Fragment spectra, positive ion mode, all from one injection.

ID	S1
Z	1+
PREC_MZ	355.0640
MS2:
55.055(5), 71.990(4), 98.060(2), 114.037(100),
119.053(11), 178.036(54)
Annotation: Possibly a dimer of the ion at 178.036. Low-mass fragments fit 55.055 C4H7+. Formula candidates: C11H19N2O7S2+ (100% of fragment height). Retention 1.1 min. Energy setting: 30.

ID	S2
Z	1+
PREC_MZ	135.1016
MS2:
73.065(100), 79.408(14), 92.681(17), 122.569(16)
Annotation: Likely formula C6H14O3 ([M+H]+, ion C6H15O3+). A better scan would help confirm this. Confidence 0.73. Retention 1.1 min. Energy setting: 30.
Candidates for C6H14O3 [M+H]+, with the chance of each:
- 2-(2-Ethoxyethoxy)ethanol, CCOCCOCCO 0.31
- something else 0.69
Peaks:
- 73.065: C4H9O+

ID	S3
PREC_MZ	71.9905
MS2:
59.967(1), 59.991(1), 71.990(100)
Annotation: The ion is C2H2NS+. Possibly formed in the source. Retention 1.1 min. Energy setting: 30.

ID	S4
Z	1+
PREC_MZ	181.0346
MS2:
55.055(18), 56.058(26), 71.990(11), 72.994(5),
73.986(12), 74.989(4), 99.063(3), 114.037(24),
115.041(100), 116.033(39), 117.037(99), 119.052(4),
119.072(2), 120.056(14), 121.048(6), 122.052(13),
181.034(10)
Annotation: No confident match or formula. Retention 1.1 min. Energy setting: 30.

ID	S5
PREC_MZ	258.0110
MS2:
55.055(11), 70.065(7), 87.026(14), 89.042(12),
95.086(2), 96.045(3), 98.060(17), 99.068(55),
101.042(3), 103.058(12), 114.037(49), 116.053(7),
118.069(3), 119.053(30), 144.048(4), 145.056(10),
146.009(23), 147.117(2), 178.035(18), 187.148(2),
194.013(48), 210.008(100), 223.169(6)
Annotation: Neutral losses: CH4S to 210.008. Low-mass fragments fit 55.055 C4H7+. Retention 1.1 min. Energy setting: 30.

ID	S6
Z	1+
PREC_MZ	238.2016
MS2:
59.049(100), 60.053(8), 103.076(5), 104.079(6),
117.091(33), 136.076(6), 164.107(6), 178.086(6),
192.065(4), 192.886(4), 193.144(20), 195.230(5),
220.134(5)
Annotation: Likely formula C11H24O4 ([M+NH4]+, ion C11H28NO4+). Class: Organooxygen compounds. Confidence 0.77. Retention 1.1 min. Energy setting: 30.
Peaks:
- 193.144: C9H21O4+
- 117.091: C6H13O2+
- 103.076: C5H11O2+
- 59.049: C3H7O+

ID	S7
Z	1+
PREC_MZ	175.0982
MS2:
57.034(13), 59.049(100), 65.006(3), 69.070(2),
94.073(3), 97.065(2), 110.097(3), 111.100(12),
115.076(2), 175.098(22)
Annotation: The ion is C8H16NOS+. What was isolated is the M+1 isotope of that ion. Confidence 0.96. The spectrum may be mixed. Retention 1.2 min. Energy setting: 30.

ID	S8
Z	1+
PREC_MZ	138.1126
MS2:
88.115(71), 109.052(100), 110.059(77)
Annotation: The ion is C5H16NO3+. Another ion of the same compound would help confirm this. Retention 1.2 min. Energy setting: 30.

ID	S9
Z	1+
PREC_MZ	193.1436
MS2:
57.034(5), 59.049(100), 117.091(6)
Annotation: Likely formula C9H20O4 ([M+H]+, ion C9H21O4+). Confidence 0.96. Retention 1.2 min. Energy setting: 30.
Candidates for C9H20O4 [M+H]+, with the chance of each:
- 2-[2-(2-hydroxypropoxy)propoxy]propan-1-ol, CC(O)COC(C)COC(C)CO 0.18
- 3-[3-(3-hydroxypropoxy)propoxy]propan-1-ol, OCCCOCCCOCCCO 0.18
- 1-[2-(2-hydroxypropoxy)propoxy]propan-2-ol, CC(O)COCC(C)OCC(C)O 0.05
- something else 0.59
Peaks:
- 117.091: C6H13O2+
- 59.049: C3H7O+
- 57.034: C3H5O+

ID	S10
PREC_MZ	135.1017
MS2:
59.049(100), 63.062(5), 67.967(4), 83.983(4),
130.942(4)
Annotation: Likely formula C6H14O3 ([M+H]+, ion C6H15O3+). Confidence 0.75. Retention 1.2 min. Energy setting: 30.
Candidates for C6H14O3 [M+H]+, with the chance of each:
- 1,2,6-Hexanetriol, OCCCCC(O)CO 0.14
- Diglyme, COCCOCCOC 0.11
- poly(propylene glycol) macromolecule, CC(O)COC(C)CO 0.05
- something else 0.70
Peaks:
- 59.049: C3H7O+

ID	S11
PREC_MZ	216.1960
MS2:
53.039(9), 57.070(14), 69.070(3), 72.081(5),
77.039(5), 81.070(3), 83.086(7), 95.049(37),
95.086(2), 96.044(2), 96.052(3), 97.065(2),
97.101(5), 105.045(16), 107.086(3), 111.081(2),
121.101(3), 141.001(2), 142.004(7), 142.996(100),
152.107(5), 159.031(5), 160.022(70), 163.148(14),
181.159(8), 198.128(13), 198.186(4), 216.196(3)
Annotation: Tentative composition C12H26NO2+. Some main peaks are unassigned, so the spectrum may be mixed. The spectrum may be mixed. Retention 1.2 min. Energy setting: 30.

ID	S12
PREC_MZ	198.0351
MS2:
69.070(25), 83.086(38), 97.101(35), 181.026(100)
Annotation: The ion is C7H13KNOS+. Another ion of the same compound would help confirm this. The spectrum may be mixed. Retention 1.2 min. Energy setting: 30.

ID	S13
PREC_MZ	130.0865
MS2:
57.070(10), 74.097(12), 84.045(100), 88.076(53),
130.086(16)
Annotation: Likely formula C6H11NO2 ([M+H]+, ion C6H12NO2+). Confidence 0.89. The spectrum may be mixed. Retention 1.2 min. Energy setting: 30.
Peaks:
- 130.086: C6H12NO2+ (precursor)
- 88.076: C4H10NO+
- 84.045: C4H6NO+
- 74.097: C4H12N+
- 57.070: C4H9+

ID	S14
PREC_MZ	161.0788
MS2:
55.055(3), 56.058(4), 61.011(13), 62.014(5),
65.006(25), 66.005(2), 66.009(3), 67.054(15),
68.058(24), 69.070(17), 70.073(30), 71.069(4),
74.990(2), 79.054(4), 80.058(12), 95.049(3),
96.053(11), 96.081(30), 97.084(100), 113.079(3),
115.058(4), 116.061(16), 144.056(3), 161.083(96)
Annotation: Low-mass fragments fit 96.081 C6H10N+. The spectrum may be mixed. Retention 1.2 min. Energy setting: 30.

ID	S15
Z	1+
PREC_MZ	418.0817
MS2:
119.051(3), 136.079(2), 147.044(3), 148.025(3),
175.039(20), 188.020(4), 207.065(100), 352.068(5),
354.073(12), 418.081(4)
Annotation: No annotation. Retention 1.2 min. Energy setting: 30.

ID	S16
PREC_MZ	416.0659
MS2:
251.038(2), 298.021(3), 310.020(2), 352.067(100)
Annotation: Likely formula C17H21NO5S3 ([M+H]+, ion C17H22NO5S3+). Class: Benzene and substituted derivatives. Confidence 0.84. Retention 1.2 min. Energy setting: 30.
Peaks:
- 352.067: C16H18NO4S2+

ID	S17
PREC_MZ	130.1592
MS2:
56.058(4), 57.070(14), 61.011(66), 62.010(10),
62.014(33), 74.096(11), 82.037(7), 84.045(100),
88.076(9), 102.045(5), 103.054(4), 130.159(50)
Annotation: Tentative composition C8H20N+. The spectrum may be mixed. Retention 1.2 min. Energy setting: 30.

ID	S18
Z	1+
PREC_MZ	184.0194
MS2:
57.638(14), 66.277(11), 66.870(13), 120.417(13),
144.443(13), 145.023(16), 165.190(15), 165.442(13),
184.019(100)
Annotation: The ion is C6H11KNOS+. Another ion of the same compound would help confirm this. Some main peaks are unassigned, so the spectrum may be mixed. Retention 1.2 min. Energy setting: 30.

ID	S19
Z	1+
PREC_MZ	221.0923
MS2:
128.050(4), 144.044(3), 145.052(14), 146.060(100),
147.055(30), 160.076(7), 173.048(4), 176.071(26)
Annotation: Tentatively 2-(1-methoxy-2-oxo-3H-indol-3-yl)acetamide, CON1C(=O)C(CC(N)=O)c2ccccc21 (C11H12N2O3, [M+H]+). Confidence 0.56. Retention 1.2 min. Energy setting: 30.
Candidates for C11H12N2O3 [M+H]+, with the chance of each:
- 2-(1-methoxy-2-oxo-3H-indol-3-yl)acetamide, CON1C(=O)C(CC(N)=O)c2ccccc21 0.56
- something else 0.44
Peaks:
- 176.071: C10H10NO2+
- 160.076: C10H10NO+
- 147.055: C8H7N2O+
- 146.060: C9H8NO+
- 145.052: C9H7NO+•
- 128.050: C9H6N+

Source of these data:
Source: Arabidopsis thaliana
Instrument: Thermo Q Exactive HF hybrid Orbitrap
Method: HILIC amide, positive mode
Material: plant tissue
Project: Arabidopsis Nit1 knockout metabolomics
Accession: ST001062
